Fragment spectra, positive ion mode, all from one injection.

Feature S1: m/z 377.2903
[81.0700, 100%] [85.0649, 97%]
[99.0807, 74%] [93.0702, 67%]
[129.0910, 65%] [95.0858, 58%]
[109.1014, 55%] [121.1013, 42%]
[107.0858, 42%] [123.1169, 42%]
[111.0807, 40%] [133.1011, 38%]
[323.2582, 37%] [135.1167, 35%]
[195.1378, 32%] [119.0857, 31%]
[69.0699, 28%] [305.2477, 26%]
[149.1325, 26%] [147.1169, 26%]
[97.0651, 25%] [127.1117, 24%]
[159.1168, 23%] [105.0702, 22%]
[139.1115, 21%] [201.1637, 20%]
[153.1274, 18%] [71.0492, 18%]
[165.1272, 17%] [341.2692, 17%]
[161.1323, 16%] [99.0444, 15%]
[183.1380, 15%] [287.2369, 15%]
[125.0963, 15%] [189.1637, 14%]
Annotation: Likely formula C20H40O6 ([M+H]+, ion C20H41O6+). (p = 0.82). It comes off at 260 s.
Annotated peaks: 341.2692 C20H37O4+ loss of 2 H2O; 323.2582 C20H35O3+ loss of 3 H2O; 305.2477 C20H33O2+ loss of H8O4; 287.2369 C20H31O+ loss of H10O5; 201.1637 C15H21+; 195.1378 C12H19O2+; 189.1637 C14H21+; 183.1380 C11H19O2+; 165.1272 C11H17O+; 161.1323 C12H17+; 159.1168 C12H15+; 153.1274 C10H17O+; 149.1325 C11H17+; 147.1169 C11H15+; 139.1115 C9H15O+; 135.1167 C10H15+; 133.1011 C10H13+; 129.0910 C7H13O2+; 127.1117 C8H15O+; 125.0963 C8H13O+; 123.1169 C9H15+; 121.1013 C9H13+; 119.0857 C9H11+; 111.0807 C7H11O+; 109.1014 C8H13+; 107.0858 C8H11+; 105.0702 C8H9+; 99.0807 C6H11O+; 99.0444 C5H7O2+; 97.0651 C6H9O+; 95.0858 C7H11+; 93.0702 C7H9+; 85.0649 C5H9O+; 81.0700 C6H9+; 71.0492 C4H7O+; 69.0699 C5H9+

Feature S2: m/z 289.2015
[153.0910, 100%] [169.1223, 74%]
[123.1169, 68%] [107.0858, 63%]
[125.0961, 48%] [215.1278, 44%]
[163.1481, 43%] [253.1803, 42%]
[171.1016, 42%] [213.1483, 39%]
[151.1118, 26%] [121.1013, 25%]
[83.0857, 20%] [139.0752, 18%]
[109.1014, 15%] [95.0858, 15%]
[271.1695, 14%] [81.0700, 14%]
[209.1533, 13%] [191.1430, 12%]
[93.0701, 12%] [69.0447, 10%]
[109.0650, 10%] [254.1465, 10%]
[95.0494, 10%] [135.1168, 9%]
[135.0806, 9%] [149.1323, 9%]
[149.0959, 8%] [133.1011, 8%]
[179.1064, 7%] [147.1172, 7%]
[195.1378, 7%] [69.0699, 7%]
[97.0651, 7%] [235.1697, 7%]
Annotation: Likely formula C15H28O5 ([M+H]+, ion C15H29O5+). (p = 0.89). It comes off at 261 s.
Annotated peaks: 253.1803 C15H25O3+ loss of 2 H2O; 235.1697 C15H23O2+ loss of 3 H2O; 215.1278 C11H19O4+ loss of C4H10O; 213.1483 C12H21O3+ loss of C3H8O2; 209.1533 C13H21O2+ loss of C2H8O3; 195.1378 C12H19O2+ loss of C3H10O3; 191.1430 C13H19O+ loss of C2H10O4; 171.1016 C9H15O3+; 169.1223 C10H17O2+; 163.1481 C12H19+; 153.0910 C9H13O2+; 151.1118 C10H15O+; 149.1323 C11H17+; 149.0959 C10H13O+; 147.1172 C11H15+; 139.0752 C8H11O2+; 135.1168 C10H15+; 135.0806 C9H11O+; 133.1011 C10H13+; 125.0961 C8H13O+; 123.1169 C9H15+; 121.1013 C9H13+; 109.1014 C8H13+; 109.0650 C7H9O+; 107.0858 C8H11+; 97.0651 C6H9O+; 95.0858 C7H11+; 95.0494 C6H7O+; 93.0701 C7H9+; 83.0857 C6H11+; 81.0700 C6H9+; 69.0699 C5H9+

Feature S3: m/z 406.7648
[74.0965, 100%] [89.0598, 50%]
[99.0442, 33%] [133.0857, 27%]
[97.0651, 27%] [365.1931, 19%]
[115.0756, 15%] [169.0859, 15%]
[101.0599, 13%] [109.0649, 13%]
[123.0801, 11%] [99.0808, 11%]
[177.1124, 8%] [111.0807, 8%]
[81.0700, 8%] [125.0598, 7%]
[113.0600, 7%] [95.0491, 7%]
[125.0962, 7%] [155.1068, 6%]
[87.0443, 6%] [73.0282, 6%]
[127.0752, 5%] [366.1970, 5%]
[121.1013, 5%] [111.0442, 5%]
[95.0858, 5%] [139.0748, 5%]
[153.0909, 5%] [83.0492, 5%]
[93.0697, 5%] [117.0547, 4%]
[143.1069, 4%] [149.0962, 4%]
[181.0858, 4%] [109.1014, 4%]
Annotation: Fragments with one fitting formula: 121.1013 C9H13+, 89.0598 C4H9O2+, 87.0443 C4H7O2+, 81.0700 C6H9+, 74.0965 C4H12N+, 73.0282 C3H5O2+. Commonly read as 89.0598 (polyethylene glycol unit), though other structures fit. It comes off at 261 s.

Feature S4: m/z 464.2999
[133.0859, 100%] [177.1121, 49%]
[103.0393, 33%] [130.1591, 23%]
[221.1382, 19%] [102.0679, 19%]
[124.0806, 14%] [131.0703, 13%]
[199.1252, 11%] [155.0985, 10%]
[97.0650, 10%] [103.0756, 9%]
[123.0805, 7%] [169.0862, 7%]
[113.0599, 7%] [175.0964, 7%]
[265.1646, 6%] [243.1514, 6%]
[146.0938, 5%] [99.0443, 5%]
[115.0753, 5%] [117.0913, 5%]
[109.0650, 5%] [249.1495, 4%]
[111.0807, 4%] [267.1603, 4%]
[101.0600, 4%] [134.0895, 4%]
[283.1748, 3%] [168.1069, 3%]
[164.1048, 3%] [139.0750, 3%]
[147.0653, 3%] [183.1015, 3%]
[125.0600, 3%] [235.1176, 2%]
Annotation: Fragments with one fitting formula: 130.1591 C8H20N+, 103.0393 C4H7O3+. It comes off at 262 s.

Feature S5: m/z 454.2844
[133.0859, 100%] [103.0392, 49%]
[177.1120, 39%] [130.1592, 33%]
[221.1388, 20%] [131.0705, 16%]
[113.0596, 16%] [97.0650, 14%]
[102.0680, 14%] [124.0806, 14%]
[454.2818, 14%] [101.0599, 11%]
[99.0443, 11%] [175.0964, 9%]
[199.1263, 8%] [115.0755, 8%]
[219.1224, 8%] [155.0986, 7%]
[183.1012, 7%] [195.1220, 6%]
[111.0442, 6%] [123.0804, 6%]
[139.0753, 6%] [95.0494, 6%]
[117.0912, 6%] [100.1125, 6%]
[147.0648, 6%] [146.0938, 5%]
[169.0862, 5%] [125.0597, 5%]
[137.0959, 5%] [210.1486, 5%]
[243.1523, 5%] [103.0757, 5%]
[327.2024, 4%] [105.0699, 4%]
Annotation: Fragments with one fitting formula: 130.1592 C8H20N+, 103.0392 C4H7O3+, 100.1125 C6H14N+. It comes off at 263 s.

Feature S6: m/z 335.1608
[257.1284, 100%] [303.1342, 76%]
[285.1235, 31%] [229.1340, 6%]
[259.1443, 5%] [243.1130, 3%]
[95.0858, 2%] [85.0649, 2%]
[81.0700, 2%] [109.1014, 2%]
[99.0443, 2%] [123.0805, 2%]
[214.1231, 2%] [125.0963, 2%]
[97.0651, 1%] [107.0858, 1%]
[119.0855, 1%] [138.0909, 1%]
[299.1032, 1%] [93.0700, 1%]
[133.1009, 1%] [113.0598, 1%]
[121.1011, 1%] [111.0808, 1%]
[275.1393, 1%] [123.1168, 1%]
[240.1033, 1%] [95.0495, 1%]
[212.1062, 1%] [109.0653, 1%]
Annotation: Likely formula C17H22N2O5 ([M+H]+, ion C17H23N2O5+). (p = 0.87). It comes off at 263 s.
Annotated peaks: 303.1342 C16H19N2O4+ loss of CH4O; 285.1235 C16H17N2O3+ loss of CH6O2; 259.1443 C15H19N2O2+ loss of C2H4O3; 257.1284 C15H17N2O2+ loss of C2H6O3; 229.1340 C14H17N2O+

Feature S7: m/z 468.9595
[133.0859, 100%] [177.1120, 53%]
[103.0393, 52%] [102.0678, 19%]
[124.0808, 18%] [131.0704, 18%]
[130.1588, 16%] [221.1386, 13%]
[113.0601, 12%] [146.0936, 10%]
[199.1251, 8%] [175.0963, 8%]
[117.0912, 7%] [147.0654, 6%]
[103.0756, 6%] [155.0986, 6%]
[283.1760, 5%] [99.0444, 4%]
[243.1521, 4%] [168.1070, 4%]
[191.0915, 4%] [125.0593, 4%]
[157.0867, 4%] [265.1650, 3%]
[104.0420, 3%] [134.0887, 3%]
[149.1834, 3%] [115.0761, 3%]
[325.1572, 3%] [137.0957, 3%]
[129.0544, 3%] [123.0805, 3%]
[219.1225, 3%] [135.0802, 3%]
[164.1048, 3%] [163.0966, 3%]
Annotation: Fragments with one fitting formula: 130.1588 C8H20N+, 103.0393 C4H7O3+. It comes off at 264 s.

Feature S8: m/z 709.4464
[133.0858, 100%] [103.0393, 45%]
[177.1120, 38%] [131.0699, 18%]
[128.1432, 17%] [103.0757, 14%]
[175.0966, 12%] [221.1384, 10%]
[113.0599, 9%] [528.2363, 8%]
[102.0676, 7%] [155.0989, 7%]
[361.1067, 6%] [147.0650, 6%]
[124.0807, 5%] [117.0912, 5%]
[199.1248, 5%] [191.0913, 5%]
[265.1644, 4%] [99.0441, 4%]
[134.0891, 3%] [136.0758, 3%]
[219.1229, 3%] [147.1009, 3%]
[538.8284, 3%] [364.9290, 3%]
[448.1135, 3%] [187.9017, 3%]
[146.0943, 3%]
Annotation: Fragments with one fitting formula: 128.1432 C8H18N+, 103.0393 C4H7O3+. It comes off at 264 s.

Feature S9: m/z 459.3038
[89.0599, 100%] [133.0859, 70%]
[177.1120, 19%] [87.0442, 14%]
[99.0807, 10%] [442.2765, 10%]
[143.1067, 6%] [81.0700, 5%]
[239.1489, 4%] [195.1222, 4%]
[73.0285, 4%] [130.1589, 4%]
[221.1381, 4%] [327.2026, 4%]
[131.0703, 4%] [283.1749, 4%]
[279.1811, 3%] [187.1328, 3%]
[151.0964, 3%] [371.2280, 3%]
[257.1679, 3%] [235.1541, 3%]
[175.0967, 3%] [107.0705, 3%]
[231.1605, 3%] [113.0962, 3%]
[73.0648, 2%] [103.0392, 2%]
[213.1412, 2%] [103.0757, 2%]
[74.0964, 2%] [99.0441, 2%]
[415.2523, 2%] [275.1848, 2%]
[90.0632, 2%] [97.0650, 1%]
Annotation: Fragments with one fitting formula: 89.0599 C4H9O2+, 87.0442 C4H7O2+. Commonly read as 89.0599 (polyethylene glycol unit), though other structures fit. It comes off at 264 s.

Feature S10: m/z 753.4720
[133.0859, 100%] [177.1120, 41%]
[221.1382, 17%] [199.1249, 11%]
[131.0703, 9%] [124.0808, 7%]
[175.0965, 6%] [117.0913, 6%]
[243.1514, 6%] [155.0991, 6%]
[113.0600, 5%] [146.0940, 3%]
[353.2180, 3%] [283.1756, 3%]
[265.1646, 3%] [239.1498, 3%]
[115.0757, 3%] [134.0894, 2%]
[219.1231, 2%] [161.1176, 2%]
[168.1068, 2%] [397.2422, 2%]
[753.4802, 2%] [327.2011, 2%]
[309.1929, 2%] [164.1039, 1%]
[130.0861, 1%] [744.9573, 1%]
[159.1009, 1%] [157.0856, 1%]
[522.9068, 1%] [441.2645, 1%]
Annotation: Tentative formulas, best first: C41H70O10P+ (score 0.46, explains 93%). It comes off at 264 s.

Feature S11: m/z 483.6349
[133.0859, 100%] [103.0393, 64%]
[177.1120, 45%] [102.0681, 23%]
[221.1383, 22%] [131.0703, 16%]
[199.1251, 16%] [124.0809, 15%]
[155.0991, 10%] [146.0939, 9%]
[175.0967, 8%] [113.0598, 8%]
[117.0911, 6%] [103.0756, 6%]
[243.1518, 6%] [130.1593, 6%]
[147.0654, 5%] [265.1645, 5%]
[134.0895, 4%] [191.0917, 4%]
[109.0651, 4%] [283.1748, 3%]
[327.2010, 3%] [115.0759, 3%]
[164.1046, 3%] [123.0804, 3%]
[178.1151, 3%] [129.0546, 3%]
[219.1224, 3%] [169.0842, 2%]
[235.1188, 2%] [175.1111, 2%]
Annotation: Fragments with one fitting formula: 130.1593 C8H20N+, 103.0393 C4H7O3+. It comes off at 265 s.

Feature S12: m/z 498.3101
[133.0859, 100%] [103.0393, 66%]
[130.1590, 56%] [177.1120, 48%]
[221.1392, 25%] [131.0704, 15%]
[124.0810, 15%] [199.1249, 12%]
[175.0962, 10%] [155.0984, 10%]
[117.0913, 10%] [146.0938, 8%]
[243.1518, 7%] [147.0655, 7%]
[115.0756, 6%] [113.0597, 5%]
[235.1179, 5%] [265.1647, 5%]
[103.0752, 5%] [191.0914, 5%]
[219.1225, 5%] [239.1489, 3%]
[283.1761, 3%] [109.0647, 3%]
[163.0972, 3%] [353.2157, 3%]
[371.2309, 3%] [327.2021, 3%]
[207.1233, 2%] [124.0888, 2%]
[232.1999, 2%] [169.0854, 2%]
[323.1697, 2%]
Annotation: Fragments with one fitting formula: 130.1590 C8H20N+, 103.0393 C4H7O3+. It comes off at 267 s.

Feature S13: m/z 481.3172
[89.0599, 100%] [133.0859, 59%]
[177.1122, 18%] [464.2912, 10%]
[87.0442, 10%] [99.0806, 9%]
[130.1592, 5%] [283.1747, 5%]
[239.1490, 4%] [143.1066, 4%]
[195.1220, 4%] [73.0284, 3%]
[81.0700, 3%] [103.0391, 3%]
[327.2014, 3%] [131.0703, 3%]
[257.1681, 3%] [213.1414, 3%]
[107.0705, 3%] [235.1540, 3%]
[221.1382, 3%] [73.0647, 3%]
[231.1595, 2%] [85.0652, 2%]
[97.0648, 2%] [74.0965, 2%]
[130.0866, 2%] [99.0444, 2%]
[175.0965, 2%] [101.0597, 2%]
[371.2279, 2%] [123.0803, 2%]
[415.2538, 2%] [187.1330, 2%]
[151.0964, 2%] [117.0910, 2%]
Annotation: Losses from the precursor: NH3 to 464.2912. Fragments with one fitting formula: 130.1592 C8H20N+, 89.0599 C4H9O2+, 87.0442 C4H7O2+. Commonly read as 89.0599 (polyethylene glycol unit), though other structures fit. It comes off at 268 s.

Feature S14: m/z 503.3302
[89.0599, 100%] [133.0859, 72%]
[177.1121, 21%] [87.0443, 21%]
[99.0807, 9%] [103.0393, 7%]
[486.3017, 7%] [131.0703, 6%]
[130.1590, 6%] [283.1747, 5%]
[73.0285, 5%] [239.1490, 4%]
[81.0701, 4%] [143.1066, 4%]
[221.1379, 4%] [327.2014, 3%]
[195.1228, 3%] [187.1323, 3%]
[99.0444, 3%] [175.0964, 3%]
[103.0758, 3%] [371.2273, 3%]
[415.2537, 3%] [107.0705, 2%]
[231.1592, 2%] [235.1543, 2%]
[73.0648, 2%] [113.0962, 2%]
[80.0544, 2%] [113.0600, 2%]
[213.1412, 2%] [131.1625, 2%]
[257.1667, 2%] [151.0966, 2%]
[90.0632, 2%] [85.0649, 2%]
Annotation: Tentative formulas, best first: C25H47N2O8+ (score 0.21, explains 96%). Fragments with one fitting formula: 130.1590 C8H20N+, 103.0393 C4H7O3+, 89.0599 C4H9O2+, 87.0443 C4H7O2+. Commonly read as 89.0599 (polyethylene glycol unit), though other structures fit. It comes off at 269 s.

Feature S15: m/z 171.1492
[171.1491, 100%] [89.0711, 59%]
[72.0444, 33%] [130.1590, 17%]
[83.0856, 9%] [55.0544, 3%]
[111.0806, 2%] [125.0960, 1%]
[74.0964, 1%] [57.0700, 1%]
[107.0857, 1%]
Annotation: Tentatively 3-Cyclohexyl-1,1-dimethylurea, CN(C)C(=O)NC1CCCCC1 (C9H18N2O, [M+H]+). (p = 0.54). It comes off at 270 s.
Ranked candidates for C9H18N2O [M+H]+: 0.54 3-Cyclohexyl-1,1-dimethylurea, CN(C)C(=O)NC1CCCCC1; 0.46 something else
Annotated peaks: 171.1491 C9H19N2O+ precursor; 89.0711 C3H9N2O+ loss of C6H10; 83.0856 C6H11+ loss of C3H8N2O; 72.0444 C3H6NO+ loss of C6H13N; 55.0544 C4H7+

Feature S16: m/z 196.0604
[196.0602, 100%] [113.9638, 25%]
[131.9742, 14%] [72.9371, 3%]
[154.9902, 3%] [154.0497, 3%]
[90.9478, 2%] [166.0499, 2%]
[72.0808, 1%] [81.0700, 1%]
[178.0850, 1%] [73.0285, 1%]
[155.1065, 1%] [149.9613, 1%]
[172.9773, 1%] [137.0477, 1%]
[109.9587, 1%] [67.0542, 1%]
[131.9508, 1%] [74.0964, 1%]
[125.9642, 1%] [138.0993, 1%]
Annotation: Losses from the precursor: C2H2O to 154.0497. It comes off at 272 s.

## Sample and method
Organism listed for the study: Cyanobacteria
Mass spectrometer: Q Exactive
Preparation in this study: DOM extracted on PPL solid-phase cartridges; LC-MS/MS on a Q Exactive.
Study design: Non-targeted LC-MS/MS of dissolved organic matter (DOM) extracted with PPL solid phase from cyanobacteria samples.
Material: dissolved organic matter PPL extract
Extract: PPL solid phase extraction
Dataset: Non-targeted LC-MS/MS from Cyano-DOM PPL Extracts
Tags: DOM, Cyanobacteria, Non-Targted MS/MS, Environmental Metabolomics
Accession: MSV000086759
